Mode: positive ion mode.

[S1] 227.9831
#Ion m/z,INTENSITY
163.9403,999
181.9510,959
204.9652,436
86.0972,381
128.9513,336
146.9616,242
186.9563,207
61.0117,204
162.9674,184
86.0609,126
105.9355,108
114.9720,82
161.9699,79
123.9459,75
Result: Reads as inorganic or metal-containing ion. Estimated probability 0.80. Retention time: 0.0 min.

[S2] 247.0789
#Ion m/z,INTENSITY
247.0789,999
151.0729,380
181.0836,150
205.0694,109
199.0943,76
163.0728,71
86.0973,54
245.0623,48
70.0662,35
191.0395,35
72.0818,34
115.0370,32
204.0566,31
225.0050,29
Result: Precursor loses C2H2O to 205.0694. No confident formula. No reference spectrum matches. Retention time: 1.5 min.

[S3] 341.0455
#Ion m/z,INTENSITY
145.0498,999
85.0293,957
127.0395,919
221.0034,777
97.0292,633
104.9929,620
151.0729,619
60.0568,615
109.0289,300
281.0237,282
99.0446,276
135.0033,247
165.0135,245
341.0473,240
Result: Precursor loses C6H8O6 to 165.0135. Low-mass fragments fit 99.0446 C5H7O2+, 97.0292 C5H5O2+, 85.0293 C4H5O2+. No confident formula. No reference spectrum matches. Retention time: 1.5 min.

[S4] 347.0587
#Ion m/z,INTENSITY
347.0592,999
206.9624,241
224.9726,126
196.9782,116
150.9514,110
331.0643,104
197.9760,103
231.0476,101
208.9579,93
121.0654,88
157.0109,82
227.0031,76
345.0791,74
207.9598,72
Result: Ion formula C11H16NaO11+; adduct and structure open. This scan alone may not settle the call. Retention time: 1.5 min.

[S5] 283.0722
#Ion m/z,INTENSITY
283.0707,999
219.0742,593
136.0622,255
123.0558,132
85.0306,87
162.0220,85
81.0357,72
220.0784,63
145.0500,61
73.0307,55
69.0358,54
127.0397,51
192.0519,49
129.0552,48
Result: Low-mass fragments fit 129.0552 C6H9O3+, 127.0397 C6H7O3+. No confident formula. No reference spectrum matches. Retention time: 1.5 min.

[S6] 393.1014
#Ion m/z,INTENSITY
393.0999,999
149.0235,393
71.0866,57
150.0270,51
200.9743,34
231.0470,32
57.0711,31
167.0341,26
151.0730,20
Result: Low-mass fragments fit 71.0866 C5H11+, 57.0711 C4H9+. No confident formula. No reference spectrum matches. Retention time: 1.4 min.

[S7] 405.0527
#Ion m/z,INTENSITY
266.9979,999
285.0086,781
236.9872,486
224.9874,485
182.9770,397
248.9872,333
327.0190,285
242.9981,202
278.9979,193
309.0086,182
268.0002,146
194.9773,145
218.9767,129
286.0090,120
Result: Probably not a sample metabolite as such: iron adduct ion, FeC17H19NO7+. Estimated probability 0.71. Retention time: 1.4 min.

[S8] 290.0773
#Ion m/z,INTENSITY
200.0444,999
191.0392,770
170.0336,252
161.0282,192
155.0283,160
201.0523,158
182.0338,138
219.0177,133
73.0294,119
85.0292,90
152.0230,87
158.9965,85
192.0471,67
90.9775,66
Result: Low-mass fragments fit 85.0292 C4H5O2+, 73.0294 C3H5O2+. No confident formula. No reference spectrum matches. Retention time: 1.4 min.

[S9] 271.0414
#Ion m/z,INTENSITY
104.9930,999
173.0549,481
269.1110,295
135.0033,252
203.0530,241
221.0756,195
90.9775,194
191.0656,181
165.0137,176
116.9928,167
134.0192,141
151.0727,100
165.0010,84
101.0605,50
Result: Precursor loses C6H12O6 to 90.9775. Low-mass fragments fit 101.0605 C5H9O2+. No confident formula. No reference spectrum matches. Retention time: 1.4 min.

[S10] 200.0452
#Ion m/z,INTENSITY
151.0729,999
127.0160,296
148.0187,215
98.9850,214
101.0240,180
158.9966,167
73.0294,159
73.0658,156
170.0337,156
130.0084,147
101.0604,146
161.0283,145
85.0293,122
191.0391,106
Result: No confident formula. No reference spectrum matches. Retention time: 1.4 min.

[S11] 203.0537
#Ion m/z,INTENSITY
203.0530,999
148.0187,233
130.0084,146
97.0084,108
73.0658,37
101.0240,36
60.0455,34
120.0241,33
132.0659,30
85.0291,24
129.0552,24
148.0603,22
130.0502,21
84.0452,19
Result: Low-mass fragments fit 130.0502 C5H8NO3+, 101.0240 C4H5O3+, 84.0452 C4H6NO+, 73.0658 C4H9O+, 60.0455 C2H6NO+. No confident formula. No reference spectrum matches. Retention time: 1.4 min.

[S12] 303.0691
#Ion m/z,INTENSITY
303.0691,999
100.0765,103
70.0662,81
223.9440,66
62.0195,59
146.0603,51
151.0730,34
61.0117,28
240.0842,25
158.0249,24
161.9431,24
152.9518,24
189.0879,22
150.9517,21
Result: Low-mass fragments fit 100.0765 C5H10NO+, 70.0662 C4H8N+. Commonly read as 70.0662 (proline immonium), though other structures fit. No confident formula. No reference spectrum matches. Retention time: 1.5 min.

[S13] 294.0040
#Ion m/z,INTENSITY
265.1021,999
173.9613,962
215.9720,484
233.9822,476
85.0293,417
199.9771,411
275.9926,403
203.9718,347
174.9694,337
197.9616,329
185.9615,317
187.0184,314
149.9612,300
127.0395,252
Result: Reads as inorganic or metal-containing ion. Estimated probability 0.80. Retention time: 1.4 min.

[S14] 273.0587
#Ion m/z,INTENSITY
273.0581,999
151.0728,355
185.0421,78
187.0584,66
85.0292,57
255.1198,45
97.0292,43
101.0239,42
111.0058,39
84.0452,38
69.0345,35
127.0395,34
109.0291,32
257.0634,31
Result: Tentative composition C9H14NaO8+. This ion alone may not settle the call. Estimated probability 0.62. Retention time: 1.4 min.
Peaks:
- 69.0345 = C4H5O+
- 85.0292 = C4H5O2+ (C5H9NaO6 lost)
- 97.0292 = C5H5O2+ (C4H9NaO6 lost)
- 101.0239 = C4H5O3+ (C5H9NaO5 lost)
- 109.0291 = C6H5O2+ (C3H9NaO6 lost)
- 111.0058 = C3H4NaO3+ (C6H10O5 lost)
- 127.0395 = C6H7O3+ (C3H7NaO5 lost)
- 151.0728 = C7H12NaO2+ (C2H2O6 lost)
- 185.0421 = C6H10NaO5+ (C3H4O3 lost)
- 187.0584 = C6H12NaO5+ (C3H2O3 lost)
- 273.0581 = C9H14NaO8+ precursor

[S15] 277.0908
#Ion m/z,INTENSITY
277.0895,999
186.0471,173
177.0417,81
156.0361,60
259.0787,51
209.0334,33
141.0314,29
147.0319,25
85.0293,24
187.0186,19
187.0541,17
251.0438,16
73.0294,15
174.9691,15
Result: Low-mass fragments fit 85.0293 C4H5O2+, 73.0294 C3H5O2+. No confident formula. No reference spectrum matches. Retention time: 1.4 min.

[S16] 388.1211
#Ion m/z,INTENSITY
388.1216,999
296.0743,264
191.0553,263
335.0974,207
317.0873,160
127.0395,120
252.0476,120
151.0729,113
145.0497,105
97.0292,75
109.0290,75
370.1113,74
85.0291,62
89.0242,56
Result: Tentative composition C14H23NNaO10+. This ion alone may not settle the call. Estimated probability 0.69. Retention time: 1.5 min.
Peaks:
- 85.0291 = C4H5O2+
- 89.0242 = C3H5O3+
- 97.0292 = C5H5O2+
- 109.0290 = C6H5O2+
- 127.0395 = C6H7O3+
- 145.0497 = C6H9O4+
- 151.0729 = C7H12NaO2+
- 191.0553 = C7H11O6+ (C7H12NNaO4 lost)
- 252.0476 = C9H11NNaO6+ (C5H12O4 lost)
- 296.0743 = C11H15NNaO7+ (C3H8O3 lost)
- 370.1113 = C14H21NNaO9+ (H2O lost)
- 388.1216 = C14H23NNaO10+ precursor

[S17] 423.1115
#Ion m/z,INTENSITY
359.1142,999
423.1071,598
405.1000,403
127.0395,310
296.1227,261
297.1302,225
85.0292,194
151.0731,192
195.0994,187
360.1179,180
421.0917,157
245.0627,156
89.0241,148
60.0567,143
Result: Low-mass fragments fit 89.0241 C3H5O3+, 85.0292 C4H5O2+. No confident formula. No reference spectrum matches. Retention time: 1.5 min.

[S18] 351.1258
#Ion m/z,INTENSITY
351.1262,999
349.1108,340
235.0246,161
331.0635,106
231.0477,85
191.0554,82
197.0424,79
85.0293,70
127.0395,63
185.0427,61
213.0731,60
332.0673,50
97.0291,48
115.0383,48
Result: Tentative composition C12H24NaO10+. Retention time: 1.5 min.

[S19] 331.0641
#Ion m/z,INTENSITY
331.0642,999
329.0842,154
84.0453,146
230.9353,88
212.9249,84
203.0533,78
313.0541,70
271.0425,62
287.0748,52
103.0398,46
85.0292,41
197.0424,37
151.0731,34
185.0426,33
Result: Ion C11H16NaO10+, likely [M+Na]+ of C11H16O10; structure open. Estimated probability 0.77. Retention time: 1.4 min.
Peaks:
- 85.0292 = C4H5O2+
- 103.0398 = C4H7O3+
- 151.0731 = C7H12NaO2+ (C4H4O8 lost)
- 185.0426 = C6H10NaO5+ (C5H6O5 lost)
- 197.0424 = C7H10NaO5+ (C4H6O5 lost)
- 203.0533 = C6H12NaO6+ (C5H4O4 lost)
- 271.0425 = C9H12NaO8+ (C2H4O2 lost)
- 287.0748 = C10H16NaO8+ (CO2 lost)
- 313.0541 = C11H14NaO9+ (H2O lost)
- 331.0642 = C11H16NaO10+ precursor

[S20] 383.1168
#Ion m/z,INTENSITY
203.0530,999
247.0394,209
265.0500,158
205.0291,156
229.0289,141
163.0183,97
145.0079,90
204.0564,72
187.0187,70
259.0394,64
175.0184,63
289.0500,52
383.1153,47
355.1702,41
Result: Precursor loses C6H12O6 to 203.0530. Ranked ion formulas (unconfirmed): C19H19N4O3S+ 0.40. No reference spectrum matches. Retention time: 1.4 min.

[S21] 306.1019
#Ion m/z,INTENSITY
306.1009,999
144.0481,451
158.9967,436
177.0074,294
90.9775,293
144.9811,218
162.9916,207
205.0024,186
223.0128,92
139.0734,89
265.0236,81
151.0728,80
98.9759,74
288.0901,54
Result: No confident formula. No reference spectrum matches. Retention time: 1.4 min.

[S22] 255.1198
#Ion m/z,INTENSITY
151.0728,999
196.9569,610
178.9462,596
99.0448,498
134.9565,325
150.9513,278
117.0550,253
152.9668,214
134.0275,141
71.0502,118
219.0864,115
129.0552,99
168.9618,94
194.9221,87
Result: Low-mass fragments fit 117.0550 C5H9O3+, 99.0448 C5H7O2+, 71.0502 C4H7O+. No confident formula. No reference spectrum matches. Retention time: 1.5 min.

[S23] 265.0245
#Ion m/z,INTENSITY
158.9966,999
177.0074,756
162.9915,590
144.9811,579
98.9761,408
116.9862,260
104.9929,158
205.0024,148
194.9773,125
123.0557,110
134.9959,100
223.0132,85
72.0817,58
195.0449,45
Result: Probably not a sample metabolite as such: calcium adduct ion, CaC7H13O8+. Estimated probability 0.92. Retention time: 1.4 min.

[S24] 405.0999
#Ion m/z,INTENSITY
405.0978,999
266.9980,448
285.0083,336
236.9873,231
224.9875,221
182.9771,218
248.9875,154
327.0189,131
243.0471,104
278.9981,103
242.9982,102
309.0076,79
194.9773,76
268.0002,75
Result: Precursor loses C6H10O5 to 243.0471. Ranked ion formulas (unconfirmed): C14H22NaO12+ 0.32. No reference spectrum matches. Retention time: 1.5 min.

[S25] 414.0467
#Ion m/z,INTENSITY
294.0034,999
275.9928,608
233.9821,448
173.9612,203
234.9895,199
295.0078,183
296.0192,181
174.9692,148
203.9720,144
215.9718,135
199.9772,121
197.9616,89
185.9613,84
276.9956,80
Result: Reads as inorganic or metal-containing ion. Estimated probability 0.80. Retention time: 1.4 min.

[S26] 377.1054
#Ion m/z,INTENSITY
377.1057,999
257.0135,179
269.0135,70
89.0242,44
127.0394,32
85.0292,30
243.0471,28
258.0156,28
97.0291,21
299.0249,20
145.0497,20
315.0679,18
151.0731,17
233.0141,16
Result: Low-mass fragments fit 97.0291 C5H5O2+, 89.0242 C3H5O3+, 85.0292 C4H5O2+. Ranked ion formulas (unconfirmed): C13H22NaO11+ 0.45. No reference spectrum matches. Retention time: 1.5 min.

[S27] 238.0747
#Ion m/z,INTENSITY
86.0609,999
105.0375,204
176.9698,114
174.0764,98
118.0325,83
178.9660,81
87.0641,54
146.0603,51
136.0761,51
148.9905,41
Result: Tentative composition C8H16NO5S+. Estimated probability 0.51. Retention time: 1.5 min.
Peaks:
- 86.0609 = C4H8NO+ (C4H8O4S lost)
- 105.0375 = C4H9OS+ (C4H7NO4 lost)
- 118.0325 = C4H8NOS+ (C4H8O4 lost)
- 136.0761 = C8H10NO+ (H6O4S lost)
- 148.9905 = C4H5O4S+ (C4H11NO lost)
- 174.0764 = C7H12NO4+ (CH4OS lost)

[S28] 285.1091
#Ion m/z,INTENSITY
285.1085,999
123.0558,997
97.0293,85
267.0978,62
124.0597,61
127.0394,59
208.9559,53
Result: Ion C12H17N2O6+, likely [M]+ of C12H17N2O6; structure open. Class: Organooxygen compounds. Estimated probability 0.77. Retention time: 1.4 min.
Possible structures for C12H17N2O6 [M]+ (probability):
- NC(=O)c1ccc[n+](C2OC(CO)C(O)C(O)C2O)c1 (in silico): 0.13
- NC(=O)c1ccc[n+](CC2OC(O)C(O)C(O)C2O)c1 (in silico): 0.06
- none of these: 0.81
Peaks:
- 97.0293 = C5H5O2+ (C7H12N2O4 lost)
- 123.0558 = C6H7N2O+ (C6H10O5 lost)
- 127.0394 = C6H7O3+ (C6H10N2O3 lost)
- 267.0978 = C12H15N2O5+ (H2O lost)
- 285.1085 = C12H17N2O6+ precursor

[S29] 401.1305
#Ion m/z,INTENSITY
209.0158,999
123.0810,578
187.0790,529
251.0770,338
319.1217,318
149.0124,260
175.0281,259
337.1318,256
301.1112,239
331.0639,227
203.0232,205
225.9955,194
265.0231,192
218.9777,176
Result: No confident formula. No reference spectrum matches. Retention time: 1.6 min.

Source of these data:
Source: Fusarium fujikuroi
MS platform: Q Exactive
Treatment: unconditioned medium control
Medium: low-nitrogen ICI medium (6 mM NH4NO3)
Material: culture extract
Study: Fusarium
Accession: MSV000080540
